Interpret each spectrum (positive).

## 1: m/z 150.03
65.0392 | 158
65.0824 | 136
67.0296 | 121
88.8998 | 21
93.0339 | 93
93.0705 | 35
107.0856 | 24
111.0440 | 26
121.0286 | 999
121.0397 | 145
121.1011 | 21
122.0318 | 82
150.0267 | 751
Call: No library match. No confident formula. Low-mass fragments fit 93.0339 C6H5O+, 67.0296 C3H3N2+. Elutes at 0.1 min.

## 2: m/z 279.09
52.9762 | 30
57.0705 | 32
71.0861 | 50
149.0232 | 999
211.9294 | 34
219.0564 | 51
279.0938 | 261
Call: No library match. No confident formula. Low-mass fragments fit 71.0861 C5H11+. Elutes at 0.4 min.

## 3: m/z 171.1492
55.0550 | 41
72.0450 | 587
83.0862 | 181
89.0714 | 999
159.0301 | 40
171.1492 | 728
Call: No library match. No confident formula. Low-mass fragments fit 89.0714 C3H9N2O+, 83.0862 C6H11+, 72.0450 C3H6NO+. Elutes at 0.0 min.

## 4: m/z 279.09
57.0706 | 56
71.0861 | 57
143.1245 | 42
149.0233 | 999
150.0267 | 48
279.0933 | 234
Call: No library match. No confident formula. Low-mass fragments fit 71.0861 C5H11+, 57.0706 C4H9+. Elutes at 0.2 min.

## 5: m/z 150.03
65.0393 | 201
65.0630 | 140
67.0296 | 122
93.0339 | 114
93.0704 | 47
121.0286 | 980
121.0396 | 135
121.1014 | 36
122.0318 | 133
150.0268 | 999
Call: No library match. No confident formula. Low-mass fragments fit 93.0339 C6H5O+, 67.0296 C3H3N2+. Elutes at 0.1 min.

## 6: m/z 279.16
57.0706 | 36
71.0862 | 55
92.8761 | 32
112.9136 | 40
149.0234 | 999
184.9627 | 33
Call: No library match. No confident formula. Low-mass fragments fit 71.0862 C5H11+. Elutes at 0.5 min.

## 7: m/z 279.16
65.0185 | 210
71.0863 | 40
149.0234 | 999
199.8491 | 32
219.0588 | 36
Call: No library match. No confident formula. Elutes at 0.6 min.

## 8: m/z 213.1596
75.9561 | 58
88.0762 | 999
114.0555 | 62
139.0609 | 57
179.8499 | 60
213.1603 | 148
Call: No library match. No confident formula. Low-mass fragments fit 114.0555 C5H8NO2+, 88.0762 C4H10NO+. Elutes at 0.4 min.

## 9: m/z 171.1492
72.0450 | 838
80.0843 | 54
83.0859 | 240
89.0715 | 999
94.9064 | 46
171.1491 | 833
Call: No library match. No confident formula. Low-mass fragments fit 89.0715 C3H9N2O+, 83.0859 C6H11+, 72.0450 C3H6NO+. Elutes at 0.5 min.

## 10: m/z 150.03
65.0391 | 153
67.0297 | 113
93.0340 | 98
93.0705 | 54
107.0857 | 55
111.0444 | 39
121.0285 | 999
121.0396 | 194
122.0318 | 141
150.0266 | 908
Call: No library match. No confident formula. Low-mass fragments fit 93.0340 C6H5O+, 67.0297 C3H3N2+. Elutes at 0.3 min.

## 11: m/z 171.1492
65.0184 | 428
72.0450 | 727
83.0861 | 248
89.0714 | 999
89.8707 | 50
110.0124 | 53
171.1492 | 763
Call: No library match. No confident formula. Low-mass fragments fit 89.0714 C3H9N2O+, 83.0861 C6H11+, 72.0450 C3H6NO+. Elutes at 0.6 min.

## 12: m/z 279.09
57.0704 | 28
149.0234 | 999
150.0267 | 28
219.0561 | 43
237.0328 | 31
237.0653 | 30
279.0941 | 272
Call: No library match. No confident formula. Elutes at 0.6 min.

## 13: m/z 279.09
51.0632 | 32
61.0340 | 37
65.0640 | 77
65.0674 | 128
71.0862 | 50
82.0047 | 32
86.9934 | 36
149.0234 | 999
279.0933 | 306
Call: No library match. No confident formula. Low-mass fragments fit 71.0862 C5H11+. Elutes at 0.3 min.

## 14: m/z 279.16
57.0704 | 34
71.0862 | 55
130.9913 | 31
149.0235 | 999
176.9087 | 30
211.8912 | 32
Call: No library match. No confident formula. Low-mass fragments fit 71.0862 C5H11+. Elutes at 0.3 min.

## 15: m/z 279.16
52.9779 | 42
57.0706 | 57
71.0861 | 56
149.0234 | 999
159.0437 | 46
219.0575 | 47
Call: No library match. No confident formula. Low-mass fragments fit 71.0861 C5H11+, 57.0706 C4H9+. Elutes at 0.5 min.

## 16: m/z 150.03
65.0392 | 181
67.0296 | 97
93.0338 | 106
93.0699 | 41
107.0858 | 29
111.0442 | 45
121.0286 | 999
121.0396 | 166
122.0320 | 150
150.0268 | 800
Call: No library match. No confident formula. Low-mass fragments fit 93.0338 C6H5O+, 67.0296 C3H3N2+. Elutes at 0.5 min.

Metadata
Organism: Euphorbiaceae
Acquired on: Q-Exactive Plus
Preparation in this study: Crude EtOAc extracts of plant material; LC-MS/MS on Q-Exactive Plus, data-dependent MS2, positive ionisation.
Material: plant crude extract
Method: Q-Exactive Plus, ddMS2, positive mode
Setting: New Caledonia
Extract: ethyl acetate
Study: New Caledonian Euphorbiaceae part2
